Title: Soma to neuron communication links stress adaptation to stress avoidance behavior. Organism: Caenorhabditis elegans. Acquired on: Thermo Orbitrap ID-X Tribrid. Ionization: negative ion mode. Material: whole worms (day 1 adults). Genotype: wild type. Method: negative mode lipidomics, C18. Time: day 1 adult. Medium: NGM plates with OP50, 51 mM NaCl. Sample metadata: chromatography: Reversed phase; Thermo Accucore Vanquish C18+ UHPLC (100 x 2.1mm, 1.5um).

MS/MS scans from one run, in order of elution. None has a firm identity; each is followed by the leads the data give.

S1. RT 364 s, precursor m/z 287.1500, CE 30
	55.0577|4.4
	59.0138|100.0 (C2H3O2-)
	87.0088|4.4 (C3H3O3-)
	184.0714|4.6
	203.9739|5.6
	227.9742|13.1
Interpretation: Ion formula probably C14H23O6-. Confidence 0.57. The spectrum may be mixed.

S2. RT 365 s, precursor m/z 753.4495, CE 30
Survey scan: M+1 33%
	201.9703|4.8
	229.2769|5.4
	255.2314|5.8
	257.2284|19.1 (C19H29-)
	301.2169|100.0 (C20H29O2-)
	301.2565|7.5
	317.2142|4.9
	408.8120|4.7
	449.1391|4.9
Interpretation: Tentatively CCC=CCC=CCC=CCC=CCC=CCCCC(=O)OCC(COP(=O)(O)OC)OC(=O)CCCC=CCC=CCC=CCC=CCC=CCC or a related isomer (C44H67O8P, [M-H]-). Confidence 0.57.

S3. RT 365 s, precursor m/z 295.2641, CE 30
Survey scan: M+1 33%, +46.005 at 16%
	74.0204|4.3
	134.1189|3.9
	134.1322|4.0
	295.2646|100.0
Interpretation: Ion formula probably C19H35O2-. This scan alone may not settle the call.

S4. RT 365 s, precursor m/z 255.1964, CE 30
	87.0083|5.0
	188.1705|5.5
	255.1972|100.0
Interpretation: Ion formula probably C15H27O3-. This scan alone may not settle the call. The spectrum may be mixed.

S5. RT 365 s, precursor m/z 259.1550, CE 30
	59.0137|51.2 (C2H3O2-)
	87.0086|100.0 (C3H3O3-)
	97.0661|12.0 (C6H9O-)
	143.0715|16.8 (C7H11O3-)
	215.0931|9.2 (C10H15O5-)
	259.1558|26.9 (precursor)
Interpretation: Likely formula C13H24O5 ([M-H]-, ion C13H23O5-). Confidence 0.79. The spectrum may be mixed.

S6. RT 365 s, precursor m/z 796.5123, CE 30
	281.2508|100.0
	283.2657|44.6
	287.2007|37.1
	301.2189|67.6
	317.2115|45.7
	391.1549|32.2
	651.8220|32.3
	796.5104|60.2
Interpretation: Ion formula probably C43H75NO10P-.

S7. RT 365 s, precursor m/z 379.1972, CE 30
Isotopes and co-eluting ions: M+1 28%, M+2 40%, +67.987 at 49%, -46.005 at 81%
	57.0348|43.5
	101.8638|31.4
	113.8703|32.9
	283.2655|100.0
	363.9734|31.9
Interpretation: Ion formula probably C17H31O9-. Another ion of the same compound would help confirm this. Some main peaks are unassigned, so the spectrum may be mixed.

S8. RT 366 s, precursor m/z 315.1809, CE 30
	59.0138|100.0 (C2H3O2-)
	67.0459|12.9
	87.0089|36.8 (C3H3O3-)
	150.1167|13.0
	255.2343|17.4
	292.8201|12.1
	315.1837|25.2 (precursor)
Interpretation: Ion formula probably C16H27O6-. Confidence 0.66. The spectrum may be mixed.

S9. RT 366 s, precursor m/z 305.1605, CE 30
	59.0139|100.0 (C2H3O2-)
	87.0086|29.3 (C3H3O3-)
	99.0449|26.2 (C5H7O2-)
	102.1312|21.3
	108.0310|17.9
	113.0611|37.6 (C6H9O2-)
	141.0170|49.5
	198.8387|22.2
	293.2791|19.7
Interpretation: Ion formula probably C14H25O7-. Confidence 0.60. The spectrum may be mixed.

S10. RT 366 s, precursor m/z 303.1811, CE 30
	59.0139|100.0 (C2H3O2-)
	73.0293|55.2 (C3H5O2-)
	87.0088|71.2 (C3H3O3-)
	113.0607|47.0 (C6H9O2-)
Interpretation: Ion formula probably C15H27O6-. Confidence 0.71. The spectrum may be mixed.

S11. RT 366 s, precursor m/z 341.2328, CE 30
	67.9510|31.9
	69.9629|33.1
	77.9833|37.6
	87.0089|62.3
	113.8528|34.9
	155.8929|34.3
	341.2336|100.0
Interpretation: Ion formula probably C19H33O5-. Some main peaks are unassigned, so the spectrum may be mixed. The spectrum may be mixed.

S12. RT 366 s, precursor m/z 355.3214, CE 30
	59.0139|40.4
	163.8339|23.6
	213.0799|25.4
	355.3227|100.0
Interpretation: Ion formula probably C22H43O3-. The spectrum may be mixed.

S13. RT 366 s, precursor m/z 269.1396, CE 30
	72.9928|95.2 (C2HO3-)
	98.9057|87.8
	113.0608|94.1 (C6H9O2-)
	186.9403|91.5
	269.1429|100.0
Interpretation: Composition C14H21O5-; not identified further. This scan alone may not settle the call. Confidence 0.96. The spectrum may be mixed.

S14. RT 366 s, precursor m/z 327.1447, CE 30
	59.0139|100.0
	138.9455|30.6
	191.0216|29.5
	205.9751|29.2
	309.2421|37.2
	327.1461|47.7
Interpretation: Ion formula probably C16H23O7-. This scan alone may not settle the call. The spectrum may be mixed.

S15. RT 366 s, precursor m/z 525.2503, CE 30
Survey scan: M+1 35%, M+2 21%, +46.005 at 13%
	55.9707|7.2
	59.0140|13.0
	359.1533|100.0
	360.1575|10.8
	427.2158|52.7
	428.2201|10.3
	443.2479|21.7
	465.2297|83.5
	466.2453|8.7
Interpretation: Neutral losses: C2H4O2 to 465.2297.

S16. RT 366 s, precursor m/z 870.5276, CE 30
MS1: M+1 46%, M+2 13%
	148.9643|11.8 (C3H2O5P-)
	243.2107|26.3
	257.2261|16.5
	287.2018|99.8 (C19H27O2-)
	301.2174|100.0 (C20H29O2-)
	512.2751|13.3
	526.2933|16.6 (C27H45NO7P-)
	796.5004|19.8
Interpretation: Ion formula probably C49H77NO10P-.

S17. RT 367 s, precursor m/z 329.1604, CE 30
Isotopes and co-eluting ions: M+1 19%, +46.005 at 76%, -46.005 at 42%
	58.0539|17.0
	59.0139|100.0 (C2H3O2-)
	85.9917|18.5
	104.8856|17.7
	143.0718|33.3 (C7H11O3-)
	191.2179|17.3
	308.2007|19.8
	329.1617|80.9 (precursor)
Interpretation: Composition C16H25O7-; not identified further. This scan alone may not settle the call. Confidence 0.96.

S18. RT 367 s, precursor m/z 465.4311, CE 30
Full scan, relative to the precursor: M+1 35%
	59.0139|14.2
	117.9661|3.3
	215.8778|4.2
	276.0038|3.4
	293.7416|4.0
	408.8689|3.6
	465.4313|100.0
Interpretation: Ion formula probably C30H57O3-. This scan alone may not settle the call.

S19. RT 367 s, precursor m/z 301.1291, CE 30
	57.0347|16.6 (C3H5O-)
	59.0139|100.0 (C2H3O2-)
	73.0297|21.5 (C3H5O2-)
	87.0090|21.8 (C3H3O3-)
	99.0454|17.8 (C5H7O2-)
	121.0286|15.6 (C7H5O2-)
	197.1156|15.5
	230.0011|15.9
Interpretation: Ion formula probably C14H21O7-. Confidence 0.87. The spectrum may be mixed.

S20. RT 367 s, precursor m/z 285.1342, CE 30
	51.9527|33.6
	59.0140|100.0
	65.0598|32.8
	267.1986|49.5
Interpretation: Ion formula probably C14H21O6-. The spectrum may be mixed.

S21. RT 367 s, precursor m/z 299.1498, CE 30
	59.0138|97.1 (C2H3O2-)
	87.0088|76.8 (C3H3O3-)
	217.0037|75.8
	281.2109|70.1
	299.1492|100.0 (precursor)
Interpretation: Ion formula probably C15H23O6-. This scan alone may not settle the call. Confidence 0.83. The spectrum may be mixed.

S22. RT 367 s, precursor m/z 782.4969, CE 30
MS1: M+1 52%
	140.0128|20.3 (C2H7NO4P-)
	156.9124|8.5
	161.1667|8.6
	182.9348|8.4
	196.0375|9.1 (C5H11NO5P-)
	269.2487|100.0 (C17H33O2-)
	271.2074|22.4 (C19H27O-)
	281.2455|9.3
	293.2115|10.3 (C18H29O3-)
	309.7325|7.5
	315.1986|25.7 (C23H25N-•)
	466.2957|8.8
	501.5226|7.3
Interpretation: Likely formula C42H74NO10P ([M-H]-, ion C42H73NO10P-). Class: Glycerophospholipids. Confidence 0.72.
Ranked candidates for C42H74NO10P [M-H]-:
- CCCCCCCCCCCCCCCCC(=O)OCC(COP(=O)(O)OCCN)OC(=O)CCCC=CCC1C=CC(=O)C1C=CC(O)CCCCC (in silico), p=0.10
- CCCCCCCCCCCCCCCCC(=O)OC(COC(=O)CCCC=CCC1C=CC(=O)C1C=CC(O)CCCCC)COP(=O)(O)OCCN (in silico), p=0.09
- none of these, p=0.81

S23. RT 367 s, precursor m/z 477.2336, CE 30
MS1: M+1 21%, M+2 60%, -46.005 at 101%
	52.0548|19.5
	59.0138|100.0 (C2H3O2-)
	97.0659|39.3 (C6H9O-)
	127.8931|19.6
	162.9443|19.5
	442.8249|21.4
Interpretation: Composition C22H37O11-; not identified further. This scan alone may not settle the call. Confidence 0.91.

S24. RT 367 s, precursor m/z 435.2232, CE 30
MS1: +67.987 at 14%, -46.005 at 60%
	57.0348|43.0 (C3H5O-)
	59.0139|100.0 (C2H3O2-)
	97.0655|42.9 (C6H9O-)
	249.1462|35.1
	359.8312|31.8
	359.8938|34.9
Interpretation: Ion formula probably C20H35O10-. Confidence 0.50.

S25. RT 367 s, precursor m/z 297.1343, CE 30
	59.0139|100.0 (C2H3O2-)
	208.1671|81.0
	215.0917|95.3 (C10H15O5-)
Interpretation: Ion formula probably C15H21O6-. Confidence 0.72. The spectrum may be mixed.

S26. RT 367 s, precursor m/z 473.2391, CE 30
	59.0139|100.0 (C2H3O2-)
	87.0087|47.6 (C3H3O3-)
	175.1749|24.9
	193.8426|24.9
	207.9336|26.7
	208.0888|25.8 (C15H12O-•)
	233.1457|26.9
	377.9208|26.9
Interpretation: Ion formula probably C23H37O10-. This scan alone may not settle the call. Confidence 0.71. The spectrum may be mixed.

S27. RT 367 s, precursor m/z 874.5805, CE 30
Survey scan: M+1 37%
	99.0642|6.2
	168.0429|10.0 (C4H11NO4P-)
	239.9655|5.1
	281.2484|59.9 (C18H33O2-)
	293.2126|100.0 (C18H29O3-)
	294.2177|7.4
	295.2302|5.9
	307.2287|8.3 (C19H31O3-)
	506.3227|7.5
Interpretation: Probably PC 36:3;O2, C44H82NO10P, as [M+CH3COO]-. Confidence 0.76.

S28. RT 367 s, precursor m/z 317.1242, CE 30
	57.0346|27.3 (C3H5O-)
	59.0139|100.0 (C2H3O2-)
	87.0088|38.7 (C3H3O3-)
	99.0451|64.0 (C5H7O2-)
	113.0616|21.4 (C6H9O2-)
	143.0423|15.4
Interpretation: Ion formula probably C14H21O8-. Confidence 0.57. The spectrum may be mixed.

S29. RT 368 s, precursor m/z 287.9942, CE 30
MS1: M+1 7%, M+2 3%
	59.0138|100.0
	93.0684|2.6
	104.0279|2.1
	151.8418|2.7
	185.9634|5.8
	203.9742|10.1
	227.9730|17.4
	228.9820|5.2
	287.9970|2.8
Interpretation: Neutral losses: C2H4O2 to 227.9730. Candidate ion formulas, none certain: C8H8N3O5P2-, score 0.64; C6H11NO8PS-, score 0.16. Top candidate: [M-H]- of C8H9N3O5P2. Assuming C8H8N3O5P2-: fragment formulas: 227.9730 C6H4N3O3P2-, 203.9742 C4H4N3O3P2-, 59.0138 C2H3O2-.
